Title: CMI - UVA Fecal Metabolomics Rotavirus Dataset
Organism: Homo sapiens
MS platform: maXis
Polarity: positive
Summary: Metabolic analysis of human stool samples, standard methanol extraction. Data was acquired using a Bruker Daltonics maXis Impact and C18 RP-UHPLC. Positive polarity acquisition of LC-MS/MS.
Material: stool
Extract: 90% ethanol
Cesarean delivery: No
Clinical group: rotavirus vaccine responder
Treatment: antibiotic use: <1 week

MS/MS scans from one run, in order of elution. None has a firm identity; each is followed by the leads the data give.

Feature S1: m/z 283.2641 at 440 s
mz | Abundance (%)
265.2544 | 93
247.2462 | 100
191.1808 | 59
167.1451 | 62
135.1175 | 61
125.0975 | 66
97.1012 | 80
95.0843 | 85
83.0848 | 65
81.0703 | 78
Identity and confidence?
The ion is C18H35O2+. A better scan would help confirm this.

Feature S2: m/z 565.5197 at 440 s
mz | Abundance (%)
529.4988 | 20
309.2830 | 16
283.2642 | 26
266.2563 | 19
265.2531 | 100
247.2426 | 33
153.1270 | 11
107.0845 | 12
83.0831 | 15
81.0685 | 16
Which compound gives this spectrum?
The ion is C36H69O4+. Class: Fatty Acyls. A better scan would help confirm this.
Assigned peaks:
  529.4988 = C36H65O2+
  283.2642 = C18H35O2+
  265.2531 = C18H33O+
  247.2426 = C18H31+
  153.1270 = C10H17O+

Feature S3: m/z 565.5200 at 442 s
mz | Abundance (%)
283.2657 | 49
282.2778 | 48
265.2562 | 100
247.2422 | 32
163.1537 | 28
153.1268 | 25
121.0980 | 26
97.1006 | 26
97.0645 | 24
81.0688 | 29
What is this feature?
The ion is C36H69O4+. Some main peaks are unassigned, so the spectrum may be mixed.

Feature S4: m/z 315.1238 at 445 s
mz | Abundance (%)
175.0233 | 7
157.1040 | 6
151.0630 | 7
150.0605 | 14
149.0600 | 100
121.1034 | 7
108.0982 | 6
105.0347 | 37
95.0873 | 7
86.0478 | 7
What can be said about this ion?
Likely formula C18H18O5 ([M+H]+, ion C18H19O5+). A better scan would help confirm this.
Assigned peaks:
  149.0600 = C9H9O2+
Chance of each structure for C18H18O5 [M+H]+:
  Diethylene glycol dibenzoate, O=C(OCCOCCOC(=O)c1ccccc1)c1ccccc1, p=39%
  not listed, p=61%

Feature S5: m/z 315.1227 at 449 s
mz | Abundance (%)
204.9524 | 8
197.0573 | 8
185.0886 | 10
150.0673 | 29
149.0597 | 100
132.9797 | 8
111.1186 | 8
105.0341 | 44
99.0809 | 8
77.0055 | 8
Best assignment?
Likely formula C18H18O5 ([M+H]+, ion C18H19O5+). A better scan would help confirm this.
Assigned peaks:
  150.0673 = C9H10O2+•
  149.0597 = C9H9O2+
  105.0341 = C7H5O+
  99.0809 = C6H11O+
Chance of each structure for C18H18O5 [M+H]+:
  Diethylene glycol dibenzoate, O=C(OCCOCCOC(=O)c1ccccc1)c1ccccc1, p=40%
  not listed, p=60%

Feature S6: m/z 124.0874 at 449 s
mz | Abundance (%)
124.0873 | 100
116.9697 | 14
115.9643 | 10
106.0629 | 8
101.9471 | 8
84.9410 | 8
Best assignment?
Ion formula probably C6H10N3+.

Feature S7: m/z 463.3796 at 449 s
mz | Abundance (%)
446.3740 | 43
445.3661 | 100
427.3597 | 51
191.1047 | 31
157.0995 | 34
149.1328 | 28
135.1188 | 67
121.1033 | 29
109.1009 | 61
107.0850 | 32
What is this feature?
The ion is C29H51O4+.

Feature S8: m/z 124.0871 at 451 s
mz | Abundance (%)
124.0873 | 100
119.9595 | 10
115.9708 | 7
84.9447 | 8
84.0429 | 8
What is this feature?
Ion formula probably C6H10N3+.

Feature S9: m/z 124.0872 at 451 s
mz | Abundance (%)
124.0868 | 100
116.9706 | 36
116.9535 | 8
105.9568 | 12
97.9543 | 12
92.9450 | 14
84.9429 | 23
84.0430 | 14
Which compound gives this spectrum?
Ion formula probably C6H10N3+.

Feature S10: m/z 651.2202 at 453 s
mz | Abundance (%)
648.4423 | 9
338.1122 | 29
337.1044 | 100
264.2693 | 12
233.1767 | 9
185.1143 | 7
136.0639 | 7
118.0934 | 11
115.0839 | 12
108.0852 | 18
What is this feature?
Ion formula probably C36H36NaO10+. A better scan would help confirm this.
Assigned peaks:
  338.1122 = C18H19NaO5+•
  337.1044 = C18H18NaO5+
  185.1143 = C8H18NaO3+

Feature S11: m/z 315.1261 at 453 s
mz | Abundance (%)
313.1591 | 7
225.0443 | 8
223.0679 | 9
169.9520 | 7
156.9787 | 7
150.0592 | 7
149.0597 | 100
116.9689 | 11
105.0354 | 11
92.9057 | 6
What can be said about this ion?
Ranked ion formulas (unconfirmed): C17H20N2O2P+ 0.22.

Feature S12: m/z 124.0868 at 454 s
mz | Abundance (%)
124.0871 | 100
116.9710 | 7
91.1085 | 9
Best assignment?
The ion is C6H10N3+. A better scan would help confirm this.

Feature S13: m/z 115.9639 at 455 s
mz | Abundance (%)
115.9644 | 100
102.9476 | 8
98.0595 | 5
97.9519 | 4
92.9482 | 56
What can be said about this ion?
Reads as inorganic or metal-containing ion.

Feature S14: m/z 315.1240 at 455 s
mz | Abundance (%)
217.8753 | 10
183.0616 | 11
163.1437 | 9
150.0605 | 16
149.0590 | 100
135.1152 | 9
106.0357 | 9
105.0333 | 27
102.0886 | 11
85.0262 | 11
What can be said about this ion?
Ion formula probably C18H19O5+.
Assigned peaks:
  149.0590 = C9H9O2+
  105.0333 = C7H5O+
Chance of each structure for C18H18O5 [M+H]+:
  Diethylene glycol dibenzoate, O=C(OCCOCCOC(=O)c1ccccc1)c1ccccc1, p=44%
  not listed, p=56%

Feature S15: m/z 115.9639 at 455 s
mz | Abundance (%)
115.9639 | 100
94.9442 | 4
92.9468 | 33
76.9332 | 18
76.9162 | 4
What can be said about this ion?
Reads as inorganic or metal-containing ion.
